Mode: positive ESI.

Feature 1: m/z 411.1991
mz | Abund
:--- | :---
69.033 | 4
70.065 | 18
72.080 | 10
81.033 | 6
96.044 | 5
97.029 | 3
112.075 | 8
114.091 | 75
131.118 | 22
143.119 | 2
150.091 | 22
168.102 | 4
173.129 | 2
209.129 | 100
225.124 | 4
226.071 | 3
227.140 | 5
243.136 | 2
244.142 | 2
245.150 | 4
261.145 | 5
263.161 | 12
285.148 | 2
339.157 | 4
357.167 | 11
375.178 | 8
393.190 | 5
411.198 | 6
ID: Mass differences fit 3 H2O to 357.167. Tentative formulas, best first: C17H27N6O6+, score 0.50; C16H31N2O10+, score 0.22. If right, neutral C17H26N6O6, [M+H]+. Assuming C17H27N6O6+: assigned ions: 357.167 C17H21N6O3+, 209.129 C11H17N2O2+, 150.091 C9H12NO+, 131.118 C6H15N2O+, 114.091 C6H12NO+, 70.065 C4H8N+. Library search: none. RT 62 s.

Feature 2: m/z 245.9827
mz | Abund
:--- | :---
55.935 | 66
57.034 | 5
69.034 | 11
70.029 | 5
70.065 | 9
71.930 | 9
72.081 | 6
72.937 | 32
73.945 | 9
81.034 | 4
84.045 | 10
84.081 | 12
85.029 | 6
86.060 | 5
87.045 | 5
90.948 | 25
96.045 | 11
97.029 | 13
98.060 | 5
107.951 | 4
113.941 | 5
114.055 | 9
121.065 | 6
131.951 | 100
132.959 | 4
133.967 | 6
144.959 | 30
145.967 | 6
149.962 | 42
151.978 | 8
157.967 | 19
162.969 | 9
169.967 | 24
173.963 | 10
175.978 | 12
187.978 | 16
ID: Likely inorganic or metal-containing ion. RT 60 s.

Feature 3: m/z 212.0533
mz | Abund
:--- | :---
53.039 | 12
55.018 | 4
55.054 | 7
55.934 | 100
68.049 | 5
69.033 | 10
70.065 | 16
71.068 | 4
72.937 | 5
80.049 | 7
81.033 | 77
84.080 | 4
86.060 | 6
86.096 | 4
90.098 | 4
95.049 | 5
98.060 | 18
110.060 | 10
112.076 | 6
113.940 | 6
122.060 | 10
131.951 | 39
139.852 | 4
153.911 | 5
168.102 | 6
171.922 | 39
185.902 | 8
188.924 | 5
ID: Low-mass fragments fit 110.060 C6H8NO+, 98.060 C5H8NO+, 81.033 C5H5O+, 70.065 C4H8N+, 53.039 C4H5+. Possible markers: 70.065 (proline immonium). No confident formula. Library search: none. RT 59 s.

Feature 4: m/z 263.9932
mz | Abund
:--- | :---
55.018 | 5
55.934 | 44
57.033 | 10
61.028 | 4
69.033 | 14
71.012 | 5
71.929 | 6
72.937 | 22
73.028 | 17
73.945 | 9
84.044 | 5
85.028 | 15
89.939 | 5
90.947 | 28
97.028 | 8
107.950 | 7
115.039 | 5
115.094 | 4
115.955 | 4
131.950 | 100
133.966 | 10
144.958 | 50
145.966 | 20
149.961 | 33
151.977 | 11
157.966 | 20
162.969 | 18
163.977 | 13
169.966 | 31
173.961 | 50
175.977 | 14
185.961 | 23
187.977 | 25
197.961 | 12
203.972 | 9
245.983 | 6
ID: Likely inorganic or metal-containing ion. RT 60 s.

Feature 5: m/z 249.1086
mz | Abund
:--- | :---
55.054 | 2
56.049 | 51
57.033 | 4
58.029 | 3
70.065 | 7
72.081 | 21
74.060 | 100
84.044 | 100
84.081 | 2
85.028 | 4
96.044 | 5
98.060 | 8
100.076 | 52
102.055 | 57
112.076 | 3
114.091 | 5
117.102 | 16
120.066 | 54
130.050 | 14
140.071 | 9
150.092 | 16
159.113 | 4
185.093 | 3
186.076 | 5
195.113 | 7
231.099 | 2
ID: Mass differences fit C5H7NO3 to 120.066. Main product ions: 120.066 C4H10NO3+, 102.055 C4H8NO2+, 100.076 C5H10NO+, 84.044 C4H6NO+, 74.060 C3H8NO+, 56.049 C3H6N+. [M+H]+ of C9H16N2O6, probably gamma-glutamylthreonine, CC(O)C(NC(=O)CCC(N)C(=O)O)C(=O)O. RT 59 s.
Ranked candidates for C9H16N2O6 [M+H]+: 0.74 gamma-glutamylthreonine, CC(O)C(NC(=O)CCC(N)C(=O)O)C(=O)O | 0.26 something else

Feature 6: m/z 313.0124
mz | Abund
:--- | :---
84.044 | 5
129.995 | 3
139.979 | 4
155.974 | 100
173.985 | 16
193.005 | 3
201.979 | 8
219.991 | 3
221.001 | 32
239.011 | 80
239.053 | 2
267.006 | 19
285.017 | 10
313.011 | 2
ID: Mass differences fit CO to 285.017, CH2O2 to 267.006, C2H2O3 to 239.011. No confident formula. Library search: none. RT 57 s.

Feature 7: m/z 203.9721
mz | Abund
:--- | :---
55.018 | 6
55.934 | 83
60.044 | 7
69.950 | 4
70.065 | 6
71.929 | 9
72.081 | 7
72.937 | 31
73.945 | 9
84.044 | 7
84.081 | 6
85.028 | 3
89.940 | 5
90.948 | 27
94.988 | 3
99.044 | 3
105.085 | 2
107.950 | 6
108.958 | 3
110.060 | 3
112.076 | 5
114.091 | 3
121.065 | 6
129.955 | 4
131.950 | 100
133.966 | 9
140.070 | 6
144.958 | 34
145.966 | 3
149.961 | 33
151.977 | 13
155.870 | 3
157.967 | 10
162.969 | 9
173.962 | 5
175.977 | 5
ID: Likely inorganic or metal-containing ion. RT 60 s.

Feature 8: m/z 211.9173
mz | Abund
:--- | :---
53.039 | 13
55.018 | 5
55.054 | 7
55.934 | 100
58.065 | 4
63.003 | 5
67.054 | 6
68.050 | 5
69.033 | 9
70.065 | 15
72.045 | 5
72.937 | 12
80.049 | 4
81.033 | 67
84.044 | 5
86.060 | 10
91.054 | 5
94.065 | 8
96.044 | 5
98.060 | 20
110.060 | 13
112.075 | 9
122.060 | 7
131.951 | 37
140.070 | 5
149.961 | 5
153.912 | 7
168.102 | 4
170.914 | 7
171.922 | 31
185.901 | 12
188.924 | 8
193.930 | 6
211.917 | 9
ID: Likely iron adduct ion: FeC3H5O5Cl+. RT 60 s.

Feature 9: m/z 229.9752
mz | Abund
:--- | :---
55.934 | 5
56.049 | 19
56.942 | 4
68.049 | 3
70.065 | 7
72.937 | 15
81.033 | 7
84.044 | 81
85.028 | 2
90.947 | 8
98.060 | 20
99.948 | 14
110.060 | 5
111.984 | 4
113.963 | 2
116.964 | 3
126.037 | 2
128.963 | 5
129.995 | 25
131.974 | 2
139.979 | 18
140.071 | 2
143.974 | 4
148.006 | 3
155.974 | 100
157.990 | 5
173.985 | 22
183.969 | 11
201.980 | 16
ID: Likely iron adduct ion: FeC6H8NO5+. RT 57 s.

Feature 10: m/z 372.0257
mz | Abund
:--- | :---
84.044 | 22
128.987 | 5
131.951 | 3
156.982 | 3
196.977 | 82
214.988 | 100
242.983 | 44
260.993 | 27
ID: Likely inorganic or metal-containing ion. RT 57 s.

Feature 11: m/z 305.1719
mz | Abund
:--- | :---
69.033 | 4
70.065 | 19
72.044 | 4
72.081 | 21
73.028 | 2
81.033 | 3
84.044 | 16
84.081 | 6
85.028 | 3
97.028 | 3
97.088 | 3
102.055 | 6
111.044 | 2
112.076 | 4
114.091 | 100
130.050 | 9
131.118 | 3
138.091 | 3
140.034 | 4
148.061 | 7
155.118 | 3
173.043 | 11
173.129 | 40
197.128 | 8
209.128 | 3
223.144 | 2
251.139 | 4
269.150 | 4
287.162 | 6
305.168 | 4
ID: Mass differences fit C5H8O4 to 173.129. Tentative formulas, best first: C13H25N2O6+, score 0.85. If right, neutral C13H24N2O6, [M+H]+. Assuming C13H25N2O6+: assigned ions: 173.129 C8H17N2O2+, 114.091 C6H12NO+, 72.081 C4H10N+, 70.065 C4H8N+. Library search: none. RT 62 s.

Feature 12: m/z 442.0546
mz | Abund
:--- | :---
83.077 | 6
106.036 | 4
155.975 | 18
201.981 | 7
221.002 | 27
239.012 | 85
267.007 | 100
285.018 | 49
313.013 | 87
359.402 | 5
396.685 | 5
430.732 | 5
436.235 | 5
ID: No confident formula. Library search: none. RT 57 s.

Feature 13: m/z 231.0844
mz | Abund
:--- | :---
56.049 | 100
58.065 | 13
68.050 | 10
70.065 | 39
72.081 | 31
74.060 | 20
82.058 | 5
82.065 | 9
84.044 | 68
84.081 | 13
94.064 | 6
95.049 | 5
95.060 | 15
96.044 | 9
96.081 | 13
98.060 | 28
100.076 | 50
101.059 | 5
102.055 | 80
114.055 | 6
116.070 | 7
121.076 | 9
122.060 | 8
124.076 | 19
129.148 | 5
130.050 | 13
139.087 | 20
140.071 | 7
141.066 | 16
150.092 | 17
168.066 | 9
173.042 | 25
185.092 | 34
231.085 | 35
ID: Low-mass fragments fit 102.055 C4H8NO2+, 100.076 C5H10NO+, 84.044 C4H6NO+, 70.065 C4H8N+, 56.049 C3H6N+. Possible markers: 84.044 (glutamate or glutamine fragment), 70.065 (proline immonium). Tentative formulas, best first: C6H11N6O4+, score 0.13. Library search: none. RT 59 s.

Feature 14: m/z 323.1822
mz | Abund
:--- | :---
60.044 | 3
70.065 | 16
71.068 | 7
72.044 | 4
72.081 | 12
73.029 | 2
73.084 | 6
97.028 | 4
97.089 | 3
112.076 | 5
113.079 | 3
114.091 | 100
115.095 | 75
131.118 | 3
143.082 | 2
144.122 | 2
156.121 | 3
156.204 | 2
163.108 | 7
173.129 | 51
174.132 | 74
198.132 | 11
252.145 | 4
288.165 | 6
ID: Low-mass fragments fit 163.108 C6H15N2O3+, 114.091 C6H12NO+, 72.081 C4H10N+, 70.065 C4H8N+. Possible markers: 70.065 (proline immonium). No confident formula. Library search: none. RT 63 s.

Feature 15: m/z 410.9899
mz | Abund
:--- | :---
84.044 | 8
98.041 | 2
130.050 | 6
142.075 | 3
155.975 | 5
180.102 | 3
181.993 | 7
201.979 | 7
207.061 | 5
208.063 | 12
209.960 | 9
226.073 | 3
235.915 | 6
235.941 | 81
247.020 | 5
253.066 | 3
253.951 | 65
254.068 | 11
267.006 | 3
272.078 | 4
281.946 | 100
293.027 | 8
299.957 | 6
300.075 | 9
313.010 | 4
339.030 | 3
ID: Likely inorganic or metal-containing ion. RT 56 s.

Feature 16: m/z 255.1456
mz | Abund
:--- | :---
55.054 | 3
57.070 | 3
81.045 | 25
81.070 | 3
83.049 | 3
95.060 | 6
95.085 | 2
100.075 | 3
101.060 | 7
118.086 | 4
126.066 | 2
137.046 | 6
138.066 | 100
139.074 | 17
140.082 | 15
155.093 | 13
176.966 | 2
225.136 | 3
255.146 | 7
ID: Assigned ions: 155.093 C6H11N4O+, 140.082 C6H10N3O+, 138.066 C6H8N3O+, 81.045 C4H5N2+. Ion formula probably C11H19N4O3+. RT 61 s.

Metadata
Species: Burkholderia
Acquired on: Orbitrap ID-X
Study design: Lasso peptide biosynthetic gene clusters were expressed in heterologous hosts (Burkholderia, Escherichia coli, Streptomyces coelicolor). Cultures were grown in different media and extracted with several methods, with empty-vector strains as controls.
Sample metadata: method: Orbitrap ID-X LC-MS/MS; medium: M20; extract: butanol
Dataset: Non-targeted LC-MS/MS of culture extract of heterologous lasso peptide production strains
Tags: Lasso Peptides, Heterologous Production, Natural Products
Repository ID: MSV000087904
